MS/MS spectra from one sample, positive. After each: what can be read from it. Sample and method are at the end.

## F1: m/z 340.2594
69.070/2; 96.081/26 <C6H10N+>; 97.065/3; 113.107/22 <C6H13N2+>; 114.091/67 <C6H12NO+>; 115.094/4; 208.180/3; 209.165/100 <C12H21N2O+>; 210.167/14; 226.191/17 <C12H24N3O+>; 227.175/45 <C12H23N2O2+>; 228.175/7 <C16H22N+>; 322.249/74 <C18H32N3O2+ loss of H2O>; 323.251/15; 340.259/58 <C18H34N3O3+ precursor>
Assignment: [M+H]+ of C18H33N3O3, probably O=C1CCCCCNC(=O)CCCCCNC(=O)CCCCCN1. Retention time: 185 s.
Structure candidates for C18H33N3O3 [M+H]+, most likely first: O=C1CCCCCNC(=O)CCCCCNC(=O)CCCCCN1, p=0.74; other, p=0.26

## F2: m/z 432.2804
89.059/76 <C4H9O2+ from *CCOCCO>; 90.064/4; 103.041/3; 133.086/100 <C6H13O3+ from *CCOCCOCCO>; 134.092/3; 177.111/22 <C8H17O4+ from *CCOCCOCCOCCO>; 221.138/5 <C10H21O5+ from *CCOCCOCCOCCOCCO>; 239.149/2; 362.240/3; 415.254/10 <C18H39O10+ loss of NH3>; 416.257/3
Assignment: [M+NH4]+ of C18H38O10, probably Nonaethylene glycol, OCCOCCOCCOCCOCCOCCOCCOCCOCCO. Likely class: Organooxygen compounds. Retention time: 192 s.
Structure candidates for C18H38O10 [M+NH4]+, most likely first: Nonaethylene glycol, OCCOCCOCCOCCOCCOCCOCCOCCOCCO, p=0.87; other, p=0.13

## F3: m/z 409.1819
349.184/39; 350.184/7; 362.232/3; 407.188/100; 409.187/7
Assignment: Best ion formula, uncertain: C16H34KO9+. This ion alone may not settle the call. Much of the strong signal is not assigned to this ion. Retention time: 185 s.

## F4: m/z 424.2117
294.148/7 <C19H20NO2+>; 312.160/5; 360.196/6 <C24H26NO2+ loss of CH2O2 + H2O>; 361.198/2; 378.206/100 <C24H28NO3+ loss of CH2O2>; 379.210/17; 380.207/4; 396.217/25 <C24H30NO4+ loss of CO>; 397.222/5; 424.212/13 <C25H30NO5+ precursor>
Assignment: Best ion formula, uncertain: C25H30NO5+. Retention time: 194 s.

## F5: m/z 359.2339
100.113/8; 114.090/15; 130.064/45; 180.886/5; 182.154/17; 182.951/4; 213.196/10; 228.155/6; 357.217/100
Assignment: Low-mass fragments fit 130.064 C9H8N+, 100.113 C6H14N+. Commonly read as 130.064 (indole methylene), though other structures fit. Candidate ion formulas, none certain: C21H31N2O3+ (score 0.40, explains 72%). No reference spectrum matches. Retention time: 196 s.

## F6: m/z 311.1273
141.022/3; 148.004/5; 166.015/4; 179.049/3; 181.066/5 <C13H9O+>; 184.029/3; 217.086/3; 247.110/8; 249.158/9; 250.162/2; 265.122/100 <C18H17O2+ loss of CH2O2>; 266.124/8; 283.132/77 <C18H19O3+ loss of CO>; 284.136/6; 293.126/3; 301.143/36; 302.143/8; 311.128/10 <C19H19O4+ precursor>
Assignment: Best ion formula, uncertain: C19H19O4+. Retention time: 140 s.

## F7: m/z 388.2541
87.044/5 <C4H7O2+>; 89.060/95 <C4H9O2+ from *CCOCCO>; 90.063/3; 103.040/3; 133.086/100 <C6H13O3+ from *CCOCCOCCO>; 134.089/12; 177.112/28 <C8H17O4+ from *CCOCCOCCOCCO>; 178.114/4; 204.889/3; 239.147/3; 283.173/3; 327.200/4; 371.228/7 <C16H35O9+ loss of NH3>
Assignment: [M+NH4]+ of C16H34O9, probably Octaethylene glycol, OCCOCCOCCOCCOCCOCCOCCOCCO. Retention time: 184 s.
Structure candidates for C16H34O9 [M+NH4]+, most likely first: Octaethylene glycol, OCCOCCOCCOCCOCCOCCOCCOCCO, p=0.87; other, p=0.13

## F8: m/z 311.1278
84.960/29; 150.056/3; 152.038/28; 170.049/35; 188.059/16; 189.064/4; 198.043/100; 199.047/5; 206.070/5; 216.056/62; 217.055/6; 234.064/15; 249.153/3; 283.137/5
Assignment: Reads as calcium adduct ion (CaC13H23N2O4+). Retention time: 93 s.

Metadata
Source given for the study: Marine Sediment
Instrument: impact
Method: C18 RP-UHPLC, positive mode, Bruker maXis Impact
Extract: 50% methanol
Material: marine reef sediment
Title: SEED Sediment Samples Dec 2018
Accession: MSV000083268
